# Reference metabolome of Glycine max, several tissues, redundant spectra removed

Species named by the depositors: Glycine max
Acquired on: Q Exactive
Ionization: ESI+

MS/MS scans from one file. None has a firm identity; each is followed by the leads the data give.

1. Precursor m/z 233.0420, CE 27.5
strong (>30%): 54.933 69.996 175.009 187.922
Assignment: Best ion formula, uncertain: C5H14O8P+. Much of the strong signal is not assigned to this ion.

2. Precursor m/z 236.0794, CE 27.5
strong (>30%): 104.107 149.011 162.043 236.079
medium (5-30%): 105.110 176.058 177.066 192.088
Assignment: Mass differences fit C2H4O2 to 176.058. Fragments with one fitting formula: 104.107 C5H14NO+. Formula: undetermined. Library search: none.

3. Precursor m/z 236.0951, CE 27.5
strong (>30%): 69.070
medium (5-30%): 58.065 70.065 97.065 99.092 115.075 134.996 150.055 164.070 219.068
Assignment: Best ion formula, uncertain: C9H18NO4S+. Confidence 0.83.
Peaks: 219.068 = C9H15O4S+ (NH3 lost); 164.070 = C9H10NO2+ (H8O2S lost); 150.055 = C8H8NO2+ (CH10O2S lost); 115.075 = C6H11O2+; 97.065 = C6H9O+; 70.065 = C4H8N+; 69.070 = C5H9+; 58.065 = C3H8N+

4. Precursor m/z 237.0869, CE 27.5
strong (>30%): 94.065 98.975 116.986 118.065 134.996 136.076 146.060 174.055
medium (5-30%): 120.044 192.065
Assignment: Tentatively Formylkynurenine, NC(CC(=O)c1ccccc1NC=O)C(=O)O (C11H12N2O4, [M+H]+). Class: Organooxygen compounds. Confidence 0.69.
Chance of each structure for C11H12N2O4 [M+H]+: Formylkynurenine, NC(CC(=O)c1ccccc1NC=O)C(=O)O: 0.69; 4-(2-aminophenyl)-2-formamido-4-oxobutanoic acid, Nc1ccccc1C(=O)CC(NC=O)C(=O)O: 0.04; not listed: 0.27
Peaks: 192.065 = C10H10NO3+ (CH3NO lost); 174.055 = C10H8NO2+ (CH5NO2 lost); 146.060 = C9H8NO+ (C2H5NO3 lost); 136.076 = C8H10NO+; 120.044 = C7H6NO+; 118.065 = C8H8N+; 94.065 = C6H8N+

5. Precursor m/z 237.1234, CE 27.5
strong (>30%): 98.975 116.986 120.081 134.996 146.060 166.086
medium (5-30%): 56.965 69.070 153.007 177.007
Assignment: Best ion formula, uncertain: C12H17N2O3+.

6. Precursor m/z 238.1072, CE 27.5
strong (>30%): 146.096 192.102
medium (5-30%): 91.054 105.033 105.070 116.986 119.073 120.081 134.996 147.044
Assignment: [M+H]+ of C12H15NO4; a weak lead is 1-carboxyethylphenylalanine, CC(NC(Cc1ccccc1)C(=O)O)C(=O)O or something close to it. Class: Carboxylic acids and derivatives. Confidence 0.59.
Chance of each structure for C12H15NO4 [M+H]+: 1-carboxyethylphenylalanine, CC(NC(Cc1ccccc1)C(=O)O)C(=O)O: 0.25; not listed: 0.75
Peaks: 192.102 = C11H14NO2+ (CH2O2 lost); 147.044 = C9H7O2+ (C3H9NO2 lost); 146.096 = C10H12N+ (C2H4O4 lost); 120.081 = C8H10N+; 119.073 = C8H9N+•; 105.070 = C8H9+; 105.033 = C7H5O+; 91.054 = C7H7+

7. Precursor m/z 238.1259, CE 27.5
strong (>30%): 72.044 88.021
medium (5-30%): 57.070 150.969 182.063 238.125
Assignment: Tentatively O-(4-tert-butylphenyl) N,N-dimethylcarbamothioate, CN(C)C(=S)Oc1ccc(C(C)(C)C)cc1 (C13H19NOS, [M+H]+). Class: Benzene and substituted derivatives. Confidence 0.53.
Chance of each structure for C13H19NOS [M+H]+: O-(4-tert-butylphenyl) N,N-dimethylcarbamothioate, CN(C)C(=S)Oc1ccc(C(C)(C)C)cc1: 0.53; not listed: 0.47
Peaks: 238.125 = C13H20NOS+ precursor; 182.063 = C9H12NOS+ (C4H8 lost); 88.021 = C3H6NS+; 72.044 = C3H6NO+; 57.070 = C4H9+

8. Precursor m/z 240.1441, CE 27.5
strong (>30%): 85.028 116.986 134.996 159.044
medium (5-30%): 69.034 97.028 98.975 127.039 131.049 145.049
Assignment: Best ion formula, uncertain: C9H22NO6+. This spectrum alone may not be enough to confirm it. Much of the strong signal is not assigned to this ion.

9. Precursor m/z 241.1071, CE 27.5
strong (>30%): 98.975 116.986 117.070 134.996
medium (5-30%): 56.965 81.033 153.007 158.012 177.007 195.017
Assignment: Fragments with one fitting formula: 117.070 C9H9+, 81.033 C5H5O+. Formula: undetermined. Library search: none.

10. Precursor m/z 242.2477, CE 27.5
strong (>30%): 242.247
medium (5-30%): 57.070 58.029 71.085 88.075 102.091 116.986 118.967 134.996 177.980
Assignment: [M+H]+ of C15H31NO; a weak lead is N-methyltetradecanamide, CCCCCCCCCCCCCC(=O)NC or something close to it. Class: Fatty Acyls. Confidence 0.61.
Chance of each structure for C15H31NO [M+H]+: N-methyltetradecanamide, CCCCCCCCCCCCCC(=O)NC: 0.61; not listed: 0.39
Peaks: 242.247 = C15H32NO+ precursor; 102.091 = C5H12NO+; 88.075 = C4H10NO+; 71.085 = C5H11+; 58.029 = C2H4NO+; 57.070 = C4H9+

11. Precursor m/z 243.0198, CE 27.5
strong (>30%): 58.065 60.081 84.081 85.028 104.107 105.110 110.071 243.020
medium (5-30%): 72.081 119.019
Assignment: Formula: undetermined. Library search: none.

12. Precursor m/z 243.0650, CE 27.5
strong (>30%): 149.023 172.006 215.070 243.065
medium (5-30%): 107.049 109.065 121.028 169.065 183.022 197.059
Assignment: C14H11O4+; most likely C14H10O4 as [M+H]+. No structure assigned. Confidence 0.81.
Peaks: 243.065 = C14H11O4+ precursor; 215.070 = C13H11O3+ (CO lost); 197.059 = C13H9O2+ (CH2O2 lost); 169.065 = C12H9O+ (C2H2O3 lost); 149.023 = C8H5O3+ (C6H6O lost); 121.028 = C7H5O2+; 107.049 = C7H7O+

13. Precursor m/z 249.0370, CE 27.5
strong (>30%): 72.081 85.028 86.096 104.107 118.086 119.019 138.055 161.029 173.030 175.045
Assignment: Fragments with one fitting formula: 85.028 C4H5O2+, 72.081 C4H10N+. Formula: undetermined. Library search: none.

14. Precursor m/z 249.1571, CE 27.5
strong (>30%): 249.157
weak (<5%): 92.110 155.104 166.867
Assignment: Best ion formula, uncertain: C12H22N2NaO2+.

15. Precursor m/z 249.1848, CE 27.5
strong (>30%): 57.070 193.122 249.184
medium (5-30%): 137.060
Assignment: Likely 3',5'-Bis(tert-butyl)-4'-hydroxyacetophenone, CC(=O)c1cc(C(C)(C)C)c(O)c(C(C)(C)C)c1 (C16H24O2, [M+H]+). Confidence 0.76.
Chance of each structure for C16H24O2 [M+H]+: 3',5'-Bis(tert-butyl)-4'-hydroxyacetophenone, CC(=O)c1cc(C(C)(C)C)c(O)c(C(C)(C)C)c1: 0.76; 1-(3,5-ditert-butyl-2-hydroxyphenyl)ethanone, CC(=O)c1cc(C(C)(C)C)cc(C(C)(C)C)c1O: 0.03; 7-tert-butyl-2,2,8-trimethyl-3,4-dihydrochromen-6-ol, Cc1c2c(cc(O)c1C(C)(C)C)CCC(C)(C)O2: 0.03; not listed: 0.18
Peaks: 249.184 = C16H25O2+ precursor; 193.122 = C12H17O2+ (C4H8 lost); 137.060 = C8H9O2+; 57.070 = C4H9+

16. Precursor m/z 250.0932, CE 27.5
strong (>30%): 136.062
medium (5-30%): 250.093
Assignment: C10H12N5O3+; most likely C10H11N5O3 as [M+H]+. No structure assigned. Confidence 0.83.
Chance of each structure for C10H11N5O3 [M+H]+: Nc1ncnc2c1ncn2C1C=C(O)C(CO)O1 (in silico): 0.12; Nc1ncnc2c1ncn2C1OC(CO)C=C1O: 0.08; Nc1ncnc2c1ncn2C1OC(CO)C2OC21: 0.04; not listed: 0.76
Peaks: 250.093 = C10H12N5O3+ precursor; 136.062 = C5H6N5+

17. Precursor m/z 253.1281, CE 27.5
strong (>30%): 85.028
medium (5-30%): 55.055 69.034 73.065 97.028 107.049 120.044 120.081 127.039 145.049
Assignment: Mass differences fit C6H12O6 to 73.065. Formula candidates: C10H21O7+ (72% of fragment height). If right, neutral C10H20O7, [M+H]+. Under C10H21O7+: fragment formulas: 127.039 C6H7O3+, 107.049 C7H7O+, 97.028 C5H5O2+, 85.028 C4H5O2+, 73.065 C4H9O+, 69.034 C4H5O+, 55.055 C4H7+. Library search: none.

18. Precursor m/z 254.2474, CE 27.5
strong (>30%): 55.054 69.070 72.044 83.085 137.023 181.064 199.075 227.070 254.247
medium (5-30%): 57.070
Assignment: Ion formula C16H32NO+; adduct and structure open.

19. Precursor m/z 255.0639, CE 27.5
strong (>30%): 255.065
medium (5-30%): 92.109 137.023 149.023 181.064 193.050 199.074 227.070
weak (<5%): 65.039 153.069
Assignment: Mass differences fit C2H2O3 to 181.064. Fragments with one fitting formula: 65.039 C5H5+. Formula: undetermined. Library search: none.

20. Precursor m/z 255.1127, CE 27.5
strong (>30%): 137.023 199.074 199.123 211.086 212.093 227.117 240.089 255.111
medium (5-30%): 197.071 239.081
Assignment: C15H15N2O2+; most likely C15H14N2O2 as [M+H]+. No structure assigned. Confidence 0.70.
Peaks: 255.111 = C15H15N2O2+ precursor; 240.089 = C14H12N2O2+•; 239.081 = C14H11N2O2+ (CH4 lost); 227.117 = C14H15N2O+ (CO lost); 212.093 = C13H12N2O+•; 211.086 = C13H11N2O+ (C2H4O lost); 199.123 = C13H15N2+ (C2O2 lost); 199.074 = C13H11O2+ (C2H4N2 lost); 197.071 = C12H9N2O+ (C3H6O lost)

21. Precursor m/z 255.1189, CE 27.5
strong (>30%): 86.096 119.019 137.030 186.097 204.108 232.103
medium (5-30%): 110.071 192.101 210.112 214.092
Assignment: Fragments with one fitting formula: 110.071 C5H8N3+. Formula: undetermined. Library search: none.

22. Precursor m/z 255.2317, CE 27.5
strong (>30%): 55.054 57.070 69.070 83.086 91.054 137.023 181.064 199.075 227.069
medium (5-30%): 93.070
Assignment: Ion formula C16H31O2+; adduct and structure open. Confidence 0.99.
Peaks: 93.070 = C7H9+; 91.054 = C7H7+; 83.086 = C6H11+; 69.070 = C5H9+; 57.070 = C4H9+; 55.054 = C4H7+

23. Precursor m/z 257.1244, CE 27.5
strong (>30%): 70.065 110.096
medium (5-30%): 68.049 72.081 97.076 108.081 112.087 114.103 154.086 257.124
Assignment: Best ion formula, uncertain: C10H17N4O4+. Confidence 0.57.
Peaks: 257.124 = C10H17N4O4+ precursor; 154.086 = C8H12NO2+; 114.103 = C5H12N3+; 112.087 = C5H10N3+; 110.096 = C7H12N+; 108.081 = C7H10N+; 97.076 = C5H9N2+; 72.081 = C4H10N+; 70.065 = C4H8N+; 68.049 = C4H6N+

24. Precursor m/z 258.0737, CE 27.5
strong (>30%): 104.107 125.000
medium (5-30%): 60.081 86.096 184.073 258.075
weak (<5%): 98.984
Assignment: Mass differences fit C2H2O3 to 184.073. Formula candidates: C7H17NO7P+ (90% of fragment height); C9H17KNO5+ (90% of fragment height). Under C7H17NO7P+: fragments: 184.073 C5H15NO4P+, 125.000 C2H6O4P+, 104.107 C5H14NO+, 98.984 H4O4P+, 86.096 C5H12N+, 60.081 C3H10N+. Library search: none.

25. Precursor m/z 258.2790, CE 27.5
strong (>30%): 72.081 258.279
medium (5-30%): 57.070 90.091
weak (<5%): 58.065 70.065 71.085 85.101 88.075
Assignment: [M]+ of C16H36NO; a weak lead is dodecyl-(2-hydroxyethyl)-dimethylazanium, CCCCCCCCCCCC[N+](C)(C)CCO or something close to it. Class: Organonitrogen compounds. Confidence 0.68.
Chance of each structure for C16H36NO [M]+: dodecyl-(2-hydroxyethyl)-dimethylazanium, CCCCCCCCCCCC[N+](C)(C)CCO: 0.68; not listed: 0.32
Peaks: 258.279 = C16H36NO+ precursor; 90.091 = C4H12NO+; 88.075 = C4H10NO+; 85.101 = C6H13+; 72.081 = C4H10N+; 71.085 = C5H11+; 70.065 = C4H8N+; 58.065 = C3H8N+; 57.070 = C4H9+

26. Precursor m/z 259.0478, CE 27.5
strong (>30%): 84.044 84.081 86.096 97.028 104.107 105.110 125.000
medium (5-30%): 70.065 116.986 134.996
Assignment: Fragments with one fitting formula: 97.028 C5H5O2+, 84.081 C5H10N+, 84.044 C4H6NO+, 70.065 C4H8N+. Formula: undetermined. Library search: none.

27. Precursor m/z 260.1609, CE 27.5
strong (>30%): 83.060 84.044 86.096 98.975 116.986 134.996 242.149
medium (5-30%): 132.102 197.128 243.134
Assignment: [M+H]+ of C11H21N3O4; a weak lead is Gln-Leu, CC(C)CC(NC(=O)C(N)CCC(N)=O)C(=O)O or something close to it. Class: Carboxylic acids and derivatives. Confidence 0.50.
Chance of each structure for C11H21N3O4 [M+H]+: Gln-Leu, CC(C)CC(NC(=O)C(N)CCC(N)=O)C(=O)O: 0.50; Gln-Ile, CCC(C)C(NC(=O)C(N)CCC(N)=O)C(=O)O: 0.05; not listed: 0.45
Peaks: 243.134 = C11H19N2O4+ (NH3 lost); 242.149 = C11H20N3O3+ (H2O lost); 197.128 = C10H17N2O2+ (CH5NO2 lost); 132.102 = C6H14NO2+; 86.096 = C5H12N+; 84.044 = C4H6NO+; 83.060 = C4H7N2+

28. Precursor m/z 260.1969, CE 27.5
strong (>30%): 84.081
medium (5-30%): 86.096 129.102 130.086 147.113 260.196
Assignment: [M+H]+ of C12H25N3O3; a weak lead is H-Lys-Leu-OH, CC(C)CC(NC(=O)C(N)CCCCN)C(=O)O or something close to it. Class: Carboxylic acids and derivatives. Confidence 0.57.
Chance of each structure for C12H25N3O3 [M+H]+: H-Lys-Leu-OH, CC(C)CC(NC(=O)C(N)CCCCN)C(=O)O: 0.57; Lysyl-Isoleucine, CCC(C)C(NC(=O)C(N)CCCCN)C(=O)O: 0.04; not listed: 0.39
Peaks: 260.196 = C12H26N3O3+ precursor; 147.113 = C6H15N2O2+; 130.086 = C6H12NO2+; 129.102 = C6H13N2O+; 86.096 = C5H12N+; 84.081 = C5H10N+

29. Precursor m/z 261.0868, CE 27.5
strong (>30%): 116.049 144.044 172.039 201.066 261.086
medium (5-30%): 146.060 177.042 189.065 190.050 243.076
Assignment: [M+H]+ of C13H12N2O4; a weak lead is 3-[(2-oxo-1H-quinoline-4-carbonyl)amino]propanoic acid, O=C(O)CCNC(=O)c1cc(=O)[nH]c2ccccc12 or something close to it. Class: Quinolines and derivatives. Confidence 0.52.
Chance of each structure for C13H12N2O4 [M+H]+: 3-[(2-oxo-1H-quinoline-4-carbonyl)amino]propanoic acid, O=C(O)CCNC(=O)c1cc(=O)[nH]c2ccccc12: 0.41; not listed: 0.59
Peaks: 261.086 = C13H13N2O4+ precursor; 243.076 = C13H11N2O3+ (H2O lost); 201.066 = C11H9N2O2+ (C2H4O2 lost); 190.050 = C10H8NO3+ (C3H5NO lost); 189.065 = C10H9N2O2+ (C3H4O2 lost); 172.039 = C10H6NO2+ (C3H7NO2 lost); 146.060 = C9H8NO+; 144.044 = C9H6NO+; 116.049 = C8H6N+

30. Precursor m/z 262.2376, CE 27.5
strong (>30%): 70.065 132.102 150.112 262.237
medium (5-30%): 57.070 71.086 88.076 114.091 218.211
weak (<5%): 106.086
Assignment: Tentatively tris(2-hydroxyethyl)-octylazanium, CCCCCCCC[N+](CCO)(CCO)CCO (C14H32NO3, [M]+). Confidence 0.68.
Chance of each structure for C14H32NO3 [M]+: tris(2-hydroxyethyl)-octylazanium, CCCCCCCC[N+](CCO)(CCO)CCO: 0.68; not listed: 0.32
Peaks: 262.237 = C14H32NO3+ precursor; 218.211 = C12H28NO2+ (C2H4O lost); 150.112 = C6H16NO3+; 132.102 = C6H14NO2+; 114.091 = C6H12NO+; 106.086 = C4H12NO2+; 88.076 = C4H10NO+; 71.086 = C5H11+; 70.065 = C4H8N+; 57.070 = C4H9+
